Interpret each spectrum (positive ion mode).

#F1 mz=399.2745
20-100%: 81.0702 [C6H9+] / 125.0599 [C7H9O2+] / 153.0548 [C8H9O3+] / 171.0654 [C8H11O4+]
5-20%: 57.0705 [C4H9+] / 71.0859 [C5H11+] / 79.0545 [C6H7+] / 97.0286 [C5H5O2+] / 97.0649 [C6H9O+] / 109.1014 [C8H13+] / 135.0443 [C8H7O2+] / 172.0687 / 227.1282 [C12H19O4+]
0-5%: 55.0548 / 69.0703 / 83.0857 [C6H11+] / 89.0234 [C3H5O3+] / 93.0702 / 95.0857 / 107.0493 [C7H7O+] / 123.0806 / 126.0632 / 137.0964 / 154.0582 / 195.0656 / 197.0809 / 210.1126 / 363.3264
What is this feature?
Likely formula C22H38O6 ([M+H]+, ion C22H39O6+). Confidence 0.79. Observed at 6.6 min.

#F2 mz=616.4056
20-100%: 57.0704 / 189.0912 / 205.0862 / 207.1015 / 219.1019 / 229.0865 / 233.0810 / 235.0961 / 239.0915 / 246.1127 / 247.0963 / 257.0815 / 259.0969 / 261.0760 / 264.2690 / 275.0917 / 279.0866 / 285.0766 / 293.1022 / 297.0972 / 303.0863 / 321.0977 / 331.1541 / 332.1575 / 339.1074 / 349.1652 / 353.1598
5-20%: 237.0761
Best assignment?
Fragments with one fitting formula: 57.0704 C4H9+. No confident formula. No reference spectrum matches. Observed at 6.6 min.

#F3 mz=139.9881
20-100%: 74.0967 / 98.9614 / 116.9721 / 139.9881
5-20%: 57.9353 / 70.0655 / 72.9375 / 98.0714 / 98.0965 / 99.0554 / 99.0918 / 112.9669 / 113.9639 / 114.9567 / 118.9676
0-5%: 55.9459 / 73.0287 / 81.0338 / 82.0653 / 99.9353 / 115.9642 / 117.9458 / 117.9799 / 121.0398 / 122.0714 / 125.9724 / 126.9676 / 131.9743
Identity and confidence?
Reads as inorganic or metal-containing ion. Confidence 0.80. Observed at 6.6 min.

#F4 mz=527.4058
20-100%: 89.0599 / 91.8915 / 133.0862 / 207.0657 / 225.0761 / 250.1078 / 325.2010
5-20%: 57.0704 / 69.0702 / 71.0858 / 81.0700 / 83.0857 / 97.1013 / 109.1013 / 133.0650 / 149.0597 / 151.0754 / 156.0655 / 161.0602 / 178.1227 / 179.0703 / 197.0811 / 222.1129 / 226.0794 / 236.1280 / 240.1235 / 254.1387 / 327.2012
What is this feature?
Fragments with one fitting formula: 156.0655 C7H10NO3+, 133.0862 C6H13O3+, 109.1013 C8H13+, 97.1013 C7H13+, 89.0599 C4H9O2+, 83.0857 C6H11+, 81.0700 C6H9+, 71.0858 C5H11+, 69.0702 C5H9+, 57.0704 C4H9+. Possible markers: 133.0862 (polyethylene glycol unit), 89.0599 (polyethylene glycol unit). No confident formula. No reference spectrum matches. Observed at 6.6 min.

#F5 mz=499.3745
20-100%: 190.1228 [C12H16NO+] / 236.1284 [C13H18NO3+] / 254.1389 [C13H20NO4+] / 310.2015 [C17H28NO4+]
5-20%: 107.0492 [C7H7O+] / 162.1279 [C11H16N+] / 163.1119 [C11H15O+] / 208.1334 [C12H18NO2+] / 218.1179 [C13H16NO2+] / 237.1317 / 255.1423
0-5%: 57.0704 / 71.0859 [C5H11+] / 121.0649 / 121.1013 / 124.1122 / 145.1013 [C11H13+] / 147.1170 / 180.1384 / 181.1224 [C11H17O2+] / 191.1068 / 191.1261 / 209.1175 [C12H17O3+] / 209.1366 / 237.1133 / 311.2048
Best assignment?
Best ion formula, uncertain: C27H51N2O6+. Confidence 0.61. Observed at 6.6 min.

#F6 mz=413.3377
20-100%: 136.1122 [C9H14N+] / 182.1177 [C10H16NO2+] / 210.1125 [C11H16NO3+] / 228.1232 [C11H18NO4+]
5-20%: 57.0704 [C4H9+] / 71.0858 [C5H11+] / 109.1013 [C8H13+] / 137.0962 [C9H13O+] / 150.0915 [C9H12NO+] / 155.1067 [C9H15O2+] / 164.1071 [C10H14NO+] / 168.1020 [C9H14NO2+] / 200.1281 [C10H18NO3+] / 211.1160 / 266.1752
0-5%: 95.0855 / 119.0856 / 121.1013 [C9H13+] / 137.1155 / 183.1210 / 192.1019 [C11H14NO2+] / 229.1267 / 267.1787
Annotation?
Best ion formula, uncertain: C23H45N2O4+. Confidence 0.78. Observed at 6.6 min.

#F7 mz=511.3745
20-100%: 202.1227 [C13H16NO+] / 248.1283 [C14H18NO3+] / 266.1389 [C14H20NO4+]
5-20%: 147.1169 [C11H15+] / 174.1279 [C12H16N+] / 175.1119 [C12H15O+] / 203.1261 / 220.1334 [C13H18NO2+] / 221.1176 [C13H17O3+] / 230.1178 [C14H16NO2+] / 249.1318 / 267.1423 / 322.2015 [C18H28NO4+]
0-5%: 57.0704 / 71.0859 [C5H11+] / 89.0598 / 91.0543 / 97.0285 / 119.0494 [C8H7O+] / 121.0648 / 147.0443 / 157.1015 / 159.1169 / 193.1223 / 203.1069 / 221.1367 / 304.1912 / 323.2049
What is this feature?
Best ion formula, uncertain: C28H51N2O6+. Another ion of the same compound would help confirm this. Confidence 0.88. Observed at 6.6 min.

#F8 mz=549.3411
20-100%: 57.0704 [C4H9+] / 71.0859 [C5H11+] / 81.0701 [C6H9+] / 95.0856 [C7H11+] / 109.1013 [C8H13+] / 119.0857 [C9H11+] / 133.0649 [C9H9O+] / 217.1223 [C14H17O2+] / 225.0762 [C11H13O5+] / 258.1486 / 276.1595 / 304.1542 / 377.1937 [C19H30NaO6+] / 378.2280 / 549.3395 [C29H50NaO8+ precursor]
5-20%: 67.0546 [C5H7+] / 69.0703 [C5H9+] / 83.0857 [C6H11+] / 91.8907 / 97.1014 [C7H13+] / 120.0890 / 137.0598 [C8H9O2+] / 189.1276 [C13H17O+] / 190.1226 / 235.1330 [C14H19O3+] / 283.1327 [C18H19O3+] / 322.1656 / 489.3199 [C27H46NaO6+]
Which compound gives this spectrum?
Likely formula C29H50O8 ([M+Na]+, ion C29H50NaO8+). Confidence 0.73. Observed at 6.6 min.

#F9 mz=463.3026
20-100%: 463.3033 [C25H44NaO6+ precursor]
5-20%: 57.0704 [C4H9+] / 67.0546 [C5H7+] / 71.0859 [C5H11+] / 81.0700 [C6H9+] / 91.8907 / 95.0855 [C7H11+] / 109.1013 [C8H13+] / 149.0963 [C10H13O+] / 163.1118 [C11H15O+] / 190.1227 / 191.0855 [C15H11+] / 191.1065 [C12H15O2+] / 232.1334 / 250.1441 / 351.1779 [C17H28NaO6+]
0-5%: 69.0701 [C5H9+] / 83.0857 [C6H11+] / 123.1169 [C9H15+] / 135.1168 [C10H15+] / 167.0856 [C13H11+] / 192.0889 / 203.0857 / 241.0866 / 278.1393 / 306.2068 / 333.1660 / 352.1799
Which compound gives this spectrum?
Best ion formula, uncertain: C25H44NaO6+. Confidence 0.50. Observed at 6.7 min.

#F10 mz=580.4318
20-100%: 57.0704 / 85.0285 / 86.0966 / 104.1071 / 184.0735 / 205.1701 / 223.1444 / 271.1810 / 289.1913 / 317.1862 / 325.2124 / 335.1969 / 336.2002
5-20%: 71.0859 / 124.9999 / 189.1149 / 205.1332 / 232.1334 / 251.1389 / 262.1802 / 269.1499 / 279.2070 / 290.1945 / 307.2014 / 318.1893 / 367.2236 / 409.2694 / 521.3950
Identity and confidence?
Fragments with one fitting formula: 104.1071 C5H14NO+, 86.0966 C5H12N+, 85.0285 C4H5O2+, 71.0859 C5H11+, 57.0704 C4H9+. Possible markers: 104.1071 (choline). No confident formula. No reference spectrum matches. Observed at 6.7 min.

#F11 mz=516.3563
20-100%: 125.0235 [C6H5O3+] / 149.0599 [C9H9O2+] / 179.0340 [C9H7O4+] / 195.0653 [C10H11O4+] / 221.0447 [C11H9O5+] / 239.0552 [C11H11O6+] / 241.0709 [C11H13O6+] / 295.1179 / 351.1805
5-20%: 107.0492 [C7H7O+] / 150.0632 / 151.0755 [C9H11O2+] / 167.0703 [C9H11O3+] / 169.0497 [C8H9O4+] / 169.0860 [C9H13O3+] / 177.0548 [C10H9O3+] / 193.0497 [C10H9O4+] / 197.0809 [C10H13O4+] / 205.1224 [C13H17O2+] / 206.1258 / 211.0601 [C10H11O5+] / 213.0758 [C10H13O5+] / 222.0481 / 223.0603 [C11H11O5+] / 240.0589 / 251.1279 [C14H19O4+] / 297.1339 / 352.1836
What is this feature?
Best ion formula, uncertain: C27H50NO8+. Confidence 0.54. Observed at 6.7 min.

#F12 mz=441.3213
20-100%: 109.0649 [C7H9O+] / 181.0497 [C9H9O4+]
5-20%: 57.0704 [C4H9+] / 71.0859 [C5H11+] / 79.0545 [C6H7+] / 81.0701 [C6H9+] / 110.0683 / 137.0599 [C8H9O2+] / 153.0548 [C8H9O3+] / 155.0704 [C8H11O3+] / 182.0530 / 199.0602 [C9H11O5+]
0-5%: 95.0857 / 109.1010 / 125.0599 / 209.1174 / 237.1124 [C13H17O4+]
Best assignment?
Best ion formula, uncertain: C25H45O6+. Confidence 0.59. Observed at 6.7 min.
Candidates for C25H44O6 [M+H]+, with the chance of each: 3,4-bis(2-ethylhexoxycarbonyl)cyclohexane-1-carboxylic acid, CCCCC(CC)COC(=O)C1CCC(C(=O)O)CC1C(=O)OCC(CC)CCCC (9%); 3,5-bis(2-ethylhexoxycarbonyl)cyclohexane-1-carboxylic acid, CCCCC(CC)COC(=O)C1CC(C(=O)O)CC(C(=O)OCC(CC)CCCC)C1 (5%); 2,5-bis(2-ethylhexoxycarbonyl)cyclohexane-1-carboxylic acid, CCCCC(CC)COC(=O)C1CCC(C(=O)OCC(CC)CCCC)C(C(=O)O)C1 (5%); CC(C)CCCCCOC(=O)C1CCC(C(=O)O)CC1C(=O)OCCCCCC(C)C (4%); 3,4-bis(octoxycarbonyl)cyclohexane-1-carboxylic acid, CCCCCCCCOC(=O)C1CCC(C(=O)O)CC1C(=O)OCCCCCCCC (3%); not listed (74%)

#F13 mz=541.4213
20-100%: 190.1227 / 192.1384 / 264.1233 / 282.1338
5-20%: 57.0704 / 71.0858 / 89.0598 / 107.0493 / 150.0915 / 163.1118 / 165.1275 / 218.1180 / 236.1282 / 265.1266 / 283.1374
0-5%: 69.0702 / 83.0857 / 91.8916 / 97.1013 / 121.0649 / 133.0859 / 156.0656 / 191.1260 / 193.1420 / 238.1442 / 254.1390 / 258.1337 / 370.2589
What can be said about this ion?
Tentative formulas, best first: C30H57N2O6+ (90% of fragment height). The first would be C30H53NO6 as [M+NH4]+. Under C30H57N2O6+: peaks explained: 282.1338 C14H20NO5+, 264.1233 C14H18NO4+, 236.1282 C13H18NO3+, 218.1180 C13H16NO2+, 192.1384 C12H18NO+, 190.1227 C12H16NO+, 165.1275 C11H17O+, 163.1118 C11H15O+, 156.0656 C7H10NO3+, 150.0915 C9H12NO+, 107.0493 C7H7O+, 83.0857 C6H11+, 71.0858 C5H11+, 69.0702 C5H9+, 57.0704 C4H9+. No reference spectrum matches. Observed at 6.7 min.

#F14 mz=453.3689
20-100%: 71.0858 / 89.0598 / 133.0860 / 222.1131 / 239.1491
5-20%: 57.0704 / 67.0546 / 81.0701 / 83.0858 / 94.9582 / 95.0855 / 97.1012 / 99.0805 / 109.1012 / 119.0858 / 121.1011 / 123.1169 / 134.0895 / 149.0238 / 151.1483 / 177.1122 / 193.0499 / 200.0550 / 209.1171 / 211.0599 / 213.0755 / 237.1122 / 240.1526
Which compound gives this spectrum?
Fragments with one fitting formula: 151.1483 C11H19+, 133.0860 C6H13O3+, 123.1169 C9H15+, 121.1011 C9H13+, 119.0858 C9H11+, 109.1012 C8H13+, 99.0805 C6H11O+, 97.1012 C7H13+, 95.0855 C7H11+, 89.0598 C4H9O2+, 83.0858 C6H11+, 81.0701 C6H9+, 71.0858 C5H11+, 67.0546 C5H7+, 57.0704 C4H9+. Possible markers: 133.0860 (polyethylene glycol unit), 89.0598 (polyethylene glycol unit). No confident formula. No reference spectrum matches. Observed at 6.7 min.

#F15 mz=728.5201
20-100%: 57.0704 [C4H9+] / 86.0966 [C5H12N+] / 95.0856 [C7H11+] / 146.9819 [C2H5NaO4P+] / 184.0735
5-20%: 67.0546 [C5H7+] / 69.0703 [C5H9+] / 71.0859 [C5H11+] / 81.0701 [C6H9+] / 83.0857 [C6H11+] / 85.1013 [C6H13+] / 97.1013 [C7H13+] / 107.0490 [C7H7O+] / 109.1013 [C8H13+] / 123.1169 [C9H15+] / 163.1119 [C11H15O+] / 219.1744 [C15H23O+] / 323.1493 / 379.2117
0-5%: 55.0548 [C4H7+] / 71.0733 / 83.0495 [C5H7O+] / 149.0599 / 259.1694 / 321.1333 / 339.2897 / 467.4098 / 523.4715
Annotation?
Best ion formula, uncertain: C38H76NNaO8P+. Confidence 0.57. Observed at 6.7 min.

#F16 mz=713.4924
20-100%: 57.0704 [C4H9+] / 67.0546 [C5H7+] / 71.0859 [C5H11+] / 81.0701 [C6H9+] / 85.1013 [C6H13+] / 95.0856 [C7H11+] / 109.1013 [C8H13+] / 242.1540 [C16H20NO+] / 260.1646 [C16H22NO2+] / 270.1491 [C17H20NO2+] / 288.1596 [C17H22NO3+] / 306.1706 [C17H24NO4+] / 316.1546 [C18H22NO4+] / 334.1652 [C18H24NO5+] / 352.1757 [C18H26NO6+]
5-20%: 55.0548 [C4H7+] / 69.0703 [C5H9+] / 83.0858 [C6H11+] / 97.1013 [C7H13+] / 123.1169 [C9H15+] / 155.1432 [C10H19O+] / 243.1382 [C16H19O2+] / 259.1695 [C17H23O2+] / 292.1541 [C16H22NO4+] / 335.1689 / 353.1797 / 439.3784 [C27H51O4+] / 467.4096 [C29H55O4+]
What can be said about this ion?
Best ion formula, uncertain: C38H69N2O10+. Confidence 0.50. Observed at 6.7 min.

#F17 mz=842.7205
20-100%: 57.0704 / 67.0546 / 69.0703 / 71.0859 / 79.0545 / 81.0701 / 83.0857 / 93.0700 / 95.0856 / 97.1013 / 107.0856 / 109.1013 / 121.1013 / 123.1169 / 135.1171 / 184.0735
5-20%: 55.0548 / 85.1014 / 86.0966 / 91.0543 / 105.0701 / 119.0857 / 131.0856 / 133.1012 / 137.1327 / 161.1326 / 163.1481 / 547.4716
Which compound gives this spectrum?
Fragments with one fitting formula: 163.1481 C12H19+, 161.1326 C12H17+, 137.1327 C10H17+, 135.1171 C10H15+, 133.1012 C10H13+, 131.0856 C10H11+, 123.1169 C9H15+, 121.1013 C9H13+, 119.0857 C9H11+, 109.1013 C8H13+, 107.0856 C8H11+, 105.0701 C8H9+, 97.1013 C7H13+, 95.0856 C7H11+, 93.0700 C7H9+, 91.0543 C7H7+, 86.0966 C5H12N+, 85.1014 C6H13+, 83.0857 C6H11+, 81.0701 C6H9+, 79.0545 C6H7+, 71.0859 C5H11+, 69.0703 C5H9+, 67.0546 C5H7+, 57.0704 C4H9+, 55.0548 C4H7+. Possible markers: 91.0543 (benzyl or tropylium). No confident formula. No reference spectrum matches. Observed at 6.8 min.

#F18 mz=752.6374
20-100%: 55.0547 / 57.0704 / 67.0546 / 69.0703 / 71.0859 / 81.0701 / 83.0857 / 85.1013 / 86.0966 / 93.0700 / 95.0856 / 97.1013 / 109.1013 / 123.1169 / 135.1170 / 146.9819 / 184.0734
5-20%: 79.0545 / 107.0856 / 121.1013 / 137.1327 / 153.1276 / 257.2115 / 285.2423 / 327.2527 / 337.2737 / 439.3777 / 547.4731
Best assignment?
Fragments with one fitting formula: 153.1276 C10H17O+, 137.1327 C10H17+, 135.1170 C10H15+, 123.1169 C9H15+, 121.1013 C9H13+, 109.1013 C8H13+, 107.0856 C8H11+, 97.1013 C7H13+, 95.0856 C7H11+, 93.0700 C7H9+, 86.0966 C5H12N+, 85.1013 C6H13+, 83.0857 C6H11+, 81.0701 C6H9+, 79.0545 C6H7+, 71.0859 C5H11+, 69.0703 C5H9+, 67.0546 C5H7+, 57.0704 C4H9+, 55.0547 C4H7+. No confident formula. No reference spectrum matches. Observed at 6.8 min.

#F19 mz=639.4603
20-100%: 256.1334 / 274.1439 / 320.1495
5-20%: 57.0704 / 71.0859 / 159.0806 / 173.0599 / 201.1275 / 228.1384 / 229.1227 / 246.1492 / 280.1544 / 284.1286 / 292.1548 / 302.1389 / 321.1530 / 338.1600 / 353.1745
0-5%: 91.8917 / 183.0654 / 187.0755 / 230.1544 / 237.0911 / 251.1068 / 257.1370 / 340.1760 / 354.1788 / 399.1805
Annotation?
Fragments with one fitting formula: 71.0859 C5H11+, 57.0704 C4H9+. No confident formula. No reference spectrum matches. Observed at 6.8 min.

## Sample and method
Species: Mus musculus
Acquired on: Q Exactive
Preparation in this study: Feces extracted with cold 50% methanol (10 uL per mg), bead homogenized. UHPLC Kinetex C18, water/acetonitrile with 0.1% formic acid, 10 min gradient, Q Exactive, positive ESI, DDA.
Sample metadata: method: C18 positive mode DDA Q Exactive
Project: Maternal Infant Mouse Antibiotics
